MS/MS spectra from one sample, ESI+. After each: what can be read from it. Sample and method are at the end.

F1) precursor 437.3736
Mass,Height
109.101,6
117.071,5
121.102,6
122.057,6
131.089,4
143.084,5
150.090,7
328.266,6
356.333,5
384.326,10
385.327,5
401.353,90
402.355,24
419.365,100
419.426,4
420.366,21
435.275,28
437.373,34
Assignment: Neutral losses: 2 H2O to 401.353. Ranked ion formulas (unconfirmed): C26H49N2O3+ (43% of fragment height). Top candidate: [M+H]+ of C26H48N2O3. Under C26H49N2O3+: main product ions: 419.365 C26H47N2O2+, 401.353 C26H45N2O+, 384.326 C26H42NO+, 356.333 C25H42N+, 109.101 C8H13+. It comes off at 6.1 min.

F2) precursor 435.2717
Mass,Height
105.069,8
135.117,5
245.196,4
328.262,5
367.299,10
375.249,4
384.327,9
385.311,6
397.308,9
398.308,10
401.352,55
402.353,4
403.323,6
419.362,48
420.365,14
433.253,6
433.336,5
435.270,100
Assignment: Ion formula probably C23H40NaO6+. The call may need more than this one scan. Some main peaks are unassigned, so the spectrum may be mixed. It comes off at 6.1 min.

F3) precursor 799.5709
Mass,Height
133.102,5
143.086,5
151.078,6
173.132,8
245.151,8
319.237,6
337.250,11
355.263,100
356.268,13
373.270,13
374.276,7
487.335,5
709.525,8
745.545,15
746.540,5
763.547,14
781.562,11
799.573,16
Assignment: Tentatively CC(CCC(=O)OC1CCC2(C)C(C1)CC(O)C1C2CC(O)C2(C)C(C(C)CCC(=O)O)CCC12)C1CCC2C3C(O)CC4CC(O)CCC4(C)C3CC(O)C12C or a related isomer (C48H78O9, [M+H]+). It comes off at 6.2 min.
Peak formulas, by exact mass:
133.102 C10H13+
143.086 C11H11+
173.132 C13H17+
337.250 C24H33O+
355.263 C24H35O2+
709.525 C41H73O9+ (loss of C7H6)
763.547 C48H75O7+ (loss of 2 H2O)
781.562 C48H77O8+ (loss of H2O)
799.573 C48H79O9+ precursor
Ranked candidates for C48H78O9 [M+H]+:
CC(CCC(=O)OC1CCC2(C)C(C1)CC(O)C1C2CC(O)C2(C)C(C(C)CCC(=O)O)CCC12)C1CCC2C3C(O)CC4CC(O)CCC4(C)C3CC(O)C12C, p=29%
CC(CCC(=O)OC(=O)CCC(C)C1CCC2C3C(O)CC4CC(O)CCC4(C)C3CC(O)C12C)C1CCC2C3C(O)CC4CC(O)CCC4(C)C3CC(O)C12C, p=7%
none of these, p=64%

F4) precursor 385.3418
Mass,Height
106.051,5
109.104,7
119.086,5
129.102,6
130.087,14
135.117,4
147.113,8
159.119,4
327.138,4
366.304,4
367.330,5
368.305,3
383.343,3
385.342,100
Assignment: Likely formula C22H44N2O3 ([M+H]+, ion C22H45N2O3+). It comes off at 6.3 min.
Peak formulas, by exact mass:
119.086 C9H11+
129.102 C6H13N2O+
130.087 C6H12NO2+
135.117 C10H15+
147.113 C6H15N2O2+
367.330 C22H43N2O2+ (loss of H2O)
385.342 C22H45N2O3+ precursor
Ranked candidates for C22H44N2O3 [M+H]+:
2-amino-6-(hexadecanoylamino)hexanoic acid, CCCCCCCCCCCCCCCC(=O)NCCCCC(N)C(=O)O, p=30%
Lys-C16:0, CCCCCCCCCCCCCCCC(=O)NC(CCCCN)C(=O)O, p=7%
none of these, p=63%

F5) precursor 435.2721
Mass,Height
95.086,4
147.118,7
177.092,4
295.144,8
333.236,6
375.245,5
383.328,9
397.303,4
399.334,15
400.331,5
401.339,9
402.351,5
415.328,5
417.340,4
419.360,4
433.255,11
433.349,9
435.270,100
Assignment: Ion formula probably C23H40NaO6+. The call may need more than this one scan. It comes off at 6.3 min.

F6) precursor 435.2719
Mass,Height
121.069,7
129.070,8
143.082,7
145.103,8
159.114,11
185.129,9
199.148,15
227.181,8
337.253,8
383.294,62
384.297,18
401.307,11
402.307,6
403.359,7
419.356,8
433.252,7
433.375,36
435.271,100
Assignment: Fragments with one fitting formula: 129.070 C10H9+. It comes off at 6.4 min.

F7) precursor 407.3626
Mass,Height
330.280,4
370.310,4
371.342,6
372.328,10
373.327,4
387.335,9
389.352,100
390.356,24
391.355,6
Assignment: Ion formula probably C25H47N2O2+. It comes off at 6.5 min.
Peak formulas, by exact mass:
330.280 C22H36NO+ (loss of C3H11NO)
371.342 C25H43N2+ (loss of 2 H2O)
372.328 C25H42NO+ (loss of H2O + NH3)
389.352 C25H45N2O+ (loss of H2O)

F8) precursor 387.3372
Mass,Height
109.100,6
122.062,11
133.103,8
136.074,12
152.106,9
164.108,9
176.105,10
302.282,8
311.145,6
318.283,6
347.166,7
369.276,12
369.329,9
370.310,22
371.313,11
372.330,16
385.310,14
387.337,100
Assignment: Ion formula probably C25H43N2O+. This scan alone may not settle the call. It comes off at 6.5 min.

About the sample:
Source: Homo sapiens
MS platform: maXis
Study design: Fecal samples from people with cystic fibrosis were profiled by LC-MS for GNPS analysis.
Material: feces
Clinical group: cystic fibrosis
Title: CF Fecal study
